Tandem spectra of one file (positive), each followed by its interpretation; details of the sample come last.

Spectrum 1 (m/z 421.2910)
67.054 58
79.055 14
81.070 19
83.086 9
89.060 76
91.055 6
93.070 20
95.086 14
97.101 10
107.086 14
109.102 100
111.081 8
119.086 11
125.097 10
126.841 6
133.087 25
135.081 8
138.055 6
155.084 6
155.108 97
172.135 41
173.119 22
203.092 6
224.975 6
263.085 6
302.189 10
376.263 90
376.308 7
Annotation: Fragments with one fitting formula: 138.055 C7H8NO2+, 125.097 C8H13O+, 97.101 C7H13+, 95.086 C7H11+, 91.055 C7H7+, 89.060 C4H9O2+, 81.070 C6H9+, 79.055 C6H7+, 67.054 C5H7+. Possible markers: 89.060 (polyethylene glycol unit). RT 973 s.

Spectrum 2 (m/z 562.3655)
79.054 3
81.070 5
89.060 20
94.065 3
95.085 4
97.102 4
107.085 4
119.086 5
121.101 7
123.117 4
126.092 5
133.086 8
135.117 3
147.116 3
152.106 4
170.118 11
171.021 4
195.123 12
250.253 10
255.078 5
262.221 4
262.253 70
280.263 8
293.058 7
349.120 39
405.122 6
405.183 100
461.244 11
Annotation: Fragments with one fitting formula: 170.118 C9H16NO2+, 133.086 C6H13O3+, 121.101 C9H13+, 89.060 C4H9O2+. Possible markers: 89.060 (polyethylene glycol unit). Candidate ion formulas, none certain: C32H53NO5P+, score 0.23. RT 973 s.

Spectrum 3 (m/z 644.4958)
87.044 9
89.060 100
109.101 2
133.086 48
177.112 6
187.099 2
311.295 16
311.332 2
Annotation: C32H70NO11+; most likely C32H66O11 as [M+NH4]+. No structure assigned. RT 977 s.
Fragment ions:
- 87.044: C4H7O2+
- 89.060: C4H9O2+
- 133.086: C6H13O3+
- 177.112: C8H17O4+
- 311.295: C20H39O2+
Ranked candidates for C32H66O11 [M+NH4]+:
- 0.24 CCCCCCCCCCCCOCCOCCOCCOCCOCCOCCOCCOCCOCCOCCO
- 0.06 CC(C)CC(C)CC(CC(C)C)OCCOCCOCCOCCOCCOCCOCCOCCOCCOCCO
- 0.04 CCCCCCCCCCC(C)OCCOCCOCCOCCOCCOCCOCCOCCOCCOCCO (in silico)
- 0.66 something else

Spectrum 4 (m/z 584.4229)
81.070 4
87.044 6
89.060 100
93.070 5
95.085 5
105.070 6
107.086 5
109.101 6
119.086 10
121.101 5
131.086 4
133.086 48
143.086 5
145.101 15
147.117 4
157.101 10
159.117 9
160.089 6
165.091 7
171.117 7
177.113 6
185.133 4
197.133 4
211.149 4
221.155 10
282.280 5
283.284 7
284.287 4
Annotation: Fragments with one fitting formula: 171.117 C13H15+, 165.091 C10H13O2+, 159.117 C12H15+, 157.101 C12H13+, 145.101 C11H13+, 133.086 C6H13O3+, 121.101 C9H13+, 119.086 C9H11+, 109.101 C8H13+, 105.070 C8H9+, 89.060 C4H9O2+, 87.044 C4H7O2+. Possible markers: 133.086 (polyethylene glycol unit), 89.060 (polyethylene glycol unit). RT 979 s.

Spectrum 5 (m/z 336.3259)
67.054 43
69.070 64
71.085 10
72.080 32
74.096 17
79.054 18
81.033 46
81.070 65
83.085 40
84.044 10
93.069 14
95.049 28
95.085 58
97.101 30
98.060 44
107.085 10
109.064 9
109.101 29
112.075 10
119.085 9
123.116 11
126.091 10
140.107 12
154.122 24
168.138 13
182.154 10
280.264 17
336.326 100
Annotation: Tentatively the lipid FA 18:2 amide of isobutylamine (C22H41NO, [M+H]+). RT 982 s.
Fragment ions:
- 67.054: C5H7+
- 69.070: C5H9+
- 71.085: C5H11+
- 72.080: C4H10N+
- 74.096: C4H12N+
- 79.054: C6H7+
- 81.033: C5H5O+
- 81.070: C6H9+
- 83.085: C6H11+
- 84.044: C4H6NO+
- 93.069: C7H9+
- 95.049: C6H7O+
- 95.085: C7H11+
- 97.101: C7H13+
- 98.060: C5H8NO+
- 107.085: C8H11+
- 109.064: C7H9O+
- 109.101: C8H13+
- 112.075: C6H10NO+
- 119.085: C9H11+
- 123.116: C9H15+
- 126.091: C7H12NO+
- 140.107: C8H14NO+
- 154.122: C9H16NO+
- 168.138: C10H18NO+
- 182.154: C11H20NO+
- 280.264: C18H34NO+ (loss of C4H8)
- 336.326: precursor

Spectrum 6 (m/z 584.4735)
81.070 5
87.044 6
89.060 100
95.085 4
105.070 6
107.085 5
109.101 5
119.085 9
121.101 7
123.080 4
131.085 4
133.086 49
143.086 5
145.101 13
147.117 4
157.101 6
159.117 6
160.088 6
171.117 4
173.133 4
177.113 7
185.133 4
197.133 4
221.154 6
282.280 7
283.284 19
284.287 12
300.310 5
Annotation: [M+NH4]+ of C30H62O9; a weak lead is CCCCCCCCCCCCCCOCCOCCOCCOCCOCCOCCOCCOCCO or something close to it. A better scan would help confirm this. RT 983 s.
Fragment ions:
- 81.070: C6H9+
- 87.044: C4H7O2+
- 89.060: C4H9O2+
- 105.070: C8H9+
- 107.085: C8H11+
- 109.101: C8H13+
- 119.085: C9H11+
- 121.101: C9H13+
- 123.080: C8H11O+
- 131.085: C10H11+
- 133.086: C6H13O3+
- 143.086: C11H11+
- 145.101: C11H13+
- 157.101: C12H13+
- 159.117: C12H15+
- 171.117: C13H15+
- 173.133: C13H17+
- 177.113: C8H17O4+
- 185.133: C14H17+
- 221.154: C14H21O2+
- 282.280: C18H36NO+
Ranked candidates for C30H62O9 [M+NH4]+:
- 0.53 CCCCCCCCCCCCCCOCCOCCOCCOCCOCCOCCOCCOCCO
- 0.05 CCCCCCCCCCCCOCC(C)OCC(C)OCCOCCOCCOCCOCCOCCO
- 0.42 something else

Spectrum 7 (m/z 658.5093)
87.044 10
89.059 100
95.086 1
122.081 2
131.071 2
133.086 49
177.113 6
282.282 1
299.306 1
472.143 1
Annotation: C33H72NO11+; most likely C33H68O11 as [M+NH4]+. No structure assigned. RT 987 s.
Fragment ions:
- 87.044: C4H7O2+
- 89.059: C4H9O2+
- 133.086: C6H13O3+
- 177.113: C8H17O4+
Ranked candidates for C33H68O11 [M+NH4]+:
- 0.23 C13-Alcohol-10-ethoxylate, CCCCCCCCCCCCCOCCOCCOCCOCCOCCOCCOCCOCCOCCOCCO
- 0.20 CCCCCCCCCCCC(C)OCCOCCOCCOCCOCCOCCOCCOCCOCCOCCO
- 0.05 CC(C)CCCCCCCCCCOCCOCCOCCOCCOCCOCCOCCOCCOCCOCCO
- 0.52 something else

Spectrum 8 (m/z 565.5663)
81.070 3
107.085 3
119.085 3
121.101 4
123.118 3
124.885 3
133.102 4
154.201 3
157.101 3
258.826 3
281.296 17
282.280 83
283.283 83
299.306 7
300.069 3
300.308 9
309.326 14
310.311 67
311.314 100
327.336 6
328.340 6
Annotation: The ion is C36H73N2O2+. Much of the strong signal is not assigned to this ion. RT 988 s.

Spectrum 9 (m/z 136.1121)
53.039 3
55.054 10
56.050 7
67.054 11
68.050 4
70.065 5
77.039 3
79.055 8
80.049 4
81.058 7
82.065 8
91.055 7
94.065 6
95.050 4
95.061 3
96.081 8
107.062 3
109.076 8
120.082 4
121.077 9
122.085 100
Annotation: Ion formula probably C9H14N+. Much of the strong signal is not assigned to this ion. RT 989 s.

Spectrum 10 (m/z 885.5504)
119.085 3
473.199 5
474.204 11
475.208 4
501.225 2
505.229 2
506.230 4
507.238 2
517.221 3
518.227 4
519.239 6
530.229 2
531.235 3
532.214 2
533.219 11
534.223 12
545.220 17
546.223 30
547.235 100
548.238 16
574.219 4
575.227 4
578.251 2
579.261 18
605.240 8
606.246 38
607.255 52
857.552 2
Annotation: Ion formula probably C55H73N4O6+. RT 990 s.
Fragment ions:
- 506.230: C28H32N3O6+
- 518.227: C29H32N3O6+
- 519.239: C32H31N4O3+
- 533.219: C32H29N4O4+
- 605.240: C35H33N4O6+
- 606.246: C35H34N4O6+•
- 607.255: C35H35N4O6+
Ranked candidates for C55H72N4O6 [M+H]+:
- 0.09 Pheophytin-b, C=Cc1c(C)c2cc3nc(c4c5[nH]c(cc6nc(cc1[nH]2)C(C=O)=C6CC)c(C)c5C(=O)C4C(=O)OC)C(CCC(=O)OCC=C(C)CCCC(C)CCCC(C)CCCC(C)C)C3C
- 0.09 C=CC1=C(C)C2=NC1=CC1=NC(=CC3=NC4=C(C5=NC(=C2)C(C)C5CCC(=O)OCC=C(C)CCCC(C)CCCC(C)CCCC(C)C)C(O)(C(=O)OC)C(=O)C4=C3C)C(CC)=C1C
- 0.82 something else

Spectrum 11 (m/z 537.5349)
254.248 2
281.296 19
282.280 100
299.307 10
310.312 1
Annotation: [M+H]+ of C34H68N2O2; probably N-[2-(hexadecanoylamino)ethyl]hexadecanamide, CCCCCCCCCCCCCCCC(=O)NCCNC(=O)CCCCCCCCCCCCCCC or a near isomer. Class: Fatty Acyls. RT 990 s.
Fragment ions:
- 282.280: C18H36NO+
Ranked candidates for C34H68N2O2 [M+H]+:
- 0.73 N-[2-(hexadecanoylamino)ethyl]hexadecanamide, CCCCCCCCCCCCCCCC(=O)NCCNC(=O)CCCCCCCCCCCCCCC
- 0.04 2-hexyl-N-[2-(2-hexyldecanoylamino)ethyl]decanamide, CCCCCCCCC(CCCCCC)C(=O)NCCNC(=O)C(CCCCCC)CCCCCCCC
- 0.23 something else

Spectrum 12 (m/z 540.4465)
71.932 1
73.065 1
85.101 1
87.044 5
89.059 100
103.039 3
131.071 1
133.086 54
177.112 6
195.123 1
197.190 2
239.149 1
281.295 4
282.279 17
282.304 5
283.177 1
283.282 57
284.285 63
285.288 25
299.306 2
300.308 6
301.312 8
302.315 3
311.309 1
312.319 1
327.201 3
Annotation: C28H62NO8+; most likely C28H58O8 as [M+NH4]+. No structure assigned. A better scan would help confirm this. RT 990 s.
Fragment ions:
- 87.044: C4H7O2+
- 282.279: C18H36NO+
Ranked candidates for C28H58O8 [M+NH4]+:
- 0.48 CCCCCCCCCCCCCCOCCOCCOCCOCCOCCOCCOCCO
- 0.52 something else

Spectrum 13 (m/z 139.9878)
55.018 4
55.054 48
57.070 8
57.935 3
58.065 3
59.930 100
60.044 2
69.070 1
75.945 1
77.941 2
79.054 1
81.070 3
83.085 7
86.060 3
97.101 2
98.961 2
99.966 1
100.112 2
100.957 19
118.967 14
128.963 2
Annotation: No confident match or formula. RT 991 s.

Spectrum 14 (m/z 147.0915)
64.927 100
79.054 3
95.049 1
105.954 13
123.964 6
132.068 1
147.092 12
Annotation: Ion formula probably C9H11N2+. This spectrum alone may not be enough to confirm it. Much of the strong signal is not assigned to this ion. RT 994 s.

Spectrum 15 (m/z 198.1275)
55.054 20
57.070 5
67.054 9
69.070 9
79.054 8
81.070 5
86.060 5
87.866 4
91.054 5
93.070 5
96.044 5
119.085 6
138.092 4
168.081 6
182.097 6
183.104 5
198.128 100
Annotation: Ion formula probably C14H16N+. RT 997 s.
Fragment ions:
- 55.054: C4H7+
- 57.070: C4H9+
- 67.054: C5H7+
- 69.070: C5H9+
- 79.054: C6H7+
- 81.070: C6H9+
- 91.054: C7H7+
- 93.070: C7H9+
- 119.085: C9H11+ (loss of C5H5N)
- 168.081: C12H10N+ (loss of C2H6)
- 182.097: C13H12N+ (loss of CH4)
- 183.104: C13H13N+•
- 198.128: precursor

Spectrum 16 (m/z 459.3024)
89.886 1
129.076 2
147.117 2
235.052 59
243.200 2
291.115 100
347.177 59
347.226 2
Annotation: C28H44O3P+; most likely C28H43O3P as [M+H]+. No structure assigned. Class: Benzene and substituted derivatives. RT 998 s.
Fragment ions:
- 235.052: C12H12O3P+
- 291.115: C16H20O3P+
- 347.177: C20H28O3P+
Ranked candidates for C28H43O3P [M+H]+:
- 0.49 bis(2,4-ditert-butylphenyl) hydrogen phosphite, CC(C)(C)c1ccc(OP(O)Oc2ccc(C(C)(C)C)cc2C(C)(C)C)c(C(C)(C)C)c1
- 0.03 bis(3,5-ditert-butylphenyl) hydrogen phosphite, CC(C)(C)c1cc(OP(O)Oc2cc(C(C)(C)C)cc(C(C)(C)C)c2)cc(C(C)(C)C)c1
- 0.03 bis(3,4-ditert-butylphenyl) hydrogen phosphite, CC(C)(C)c1ccc(OP(O)Oc2ccc(C(C)(C)C)c(C(C)(C)C)c2)cc1C(C)(C)C
- 0.45 something else

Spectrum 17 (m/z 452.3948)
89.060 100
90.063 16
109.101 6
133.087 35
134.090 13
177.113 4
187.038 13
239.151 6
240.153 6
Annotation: Ion formula probably C24H54NO6+. This spectrum alone may not be enough to confirm it. RT 1000 s.
Fragment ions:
- 109.101: C8H13+
Ranked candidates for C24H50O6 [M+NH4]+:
- 0.39 CCCCCCCCCCCCCCOCCOCCOCCOCCOCCO
- 0.61 something else

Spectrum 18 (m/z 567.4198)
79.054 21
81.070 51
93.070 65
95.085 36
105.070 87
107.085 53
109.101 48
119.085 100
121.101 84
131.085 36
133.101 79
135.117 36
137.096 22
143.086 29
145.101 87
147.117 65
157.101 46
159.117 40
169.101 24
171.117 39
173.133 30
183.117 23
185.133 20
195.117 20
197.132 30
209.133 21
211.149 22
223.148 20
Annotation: C40H55O2+; most likely C40H54O2 as [M+H]+. No structure assigned. RT 1000 s.
Fragment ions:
- 79.054: C6H7+
- 81.070: C6H9+
- 93.070: C7H9+
- 95.085: C7H11+
- 105.070: C8H9+
- 107.085: C8H11+
- 109.101: C8H13+
- 119.085: C9H11+
- 121.101: C9H13+
- 131.085: C10H11+
- 133.101: C10H13+
- 135.117: C10H15+
- 137.096: C9H13O+
- 143.086: C11H11+
- 145.101: C11H13+
- 147.117: C11H15+
- 157.101: C12H13+
- 159.117: C12H15+
- 169.101: C13H13+
- 171.117: C13H15+
- 173.133: C13H17+
- 183.117: C14H15+
- 185.133: C14H17+
- 195.117: C15H15+
- 197.132: C15H17+
- 209.133: C16H17+
- 211.149: C16H19+
- 223.148: C17H19+
Ranked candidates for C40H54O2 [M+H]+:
- 0.11 Diatoxanthin, CC(C#CC1=C(C)CC(O)CC1(C)C)=CC=CC(C)=CC=CC=C(C)C=CC=C(C)C=CC1=C(C)CC(O)CC1(C)C
- 0.89 something else

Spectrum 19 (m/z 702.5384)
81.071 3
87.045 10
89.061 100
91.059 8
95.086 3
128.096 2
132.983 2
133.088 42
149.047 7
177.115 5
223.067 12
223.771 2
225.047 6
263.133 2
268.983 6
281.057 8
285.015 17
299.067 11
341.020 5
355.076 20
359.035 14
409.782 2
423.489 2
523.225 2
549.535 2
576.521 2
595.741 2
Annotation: Likely siloxane background ion. A better scan would help confirm this. RT 1004 s.

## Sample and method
Organism: Piper
Acquired on: Orbitrap ID-X
Study design: Twenty-seven Piper species were profiled by untargeted LC-HRMS to survey their chemistry, especially alkaloids. Leaf extracts were analysed in data-dependent acquisition mode. Each run is a different species.
Preparation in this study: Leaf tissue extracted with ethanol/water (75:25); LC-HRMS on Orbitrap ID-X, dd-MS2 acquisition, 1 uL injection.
Extract: ethanol/water 75:25
Method: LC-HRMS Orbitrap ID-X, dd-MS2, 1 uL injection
Material: leaf
Title: Piper Plants LC-HRMS Screening
Tags: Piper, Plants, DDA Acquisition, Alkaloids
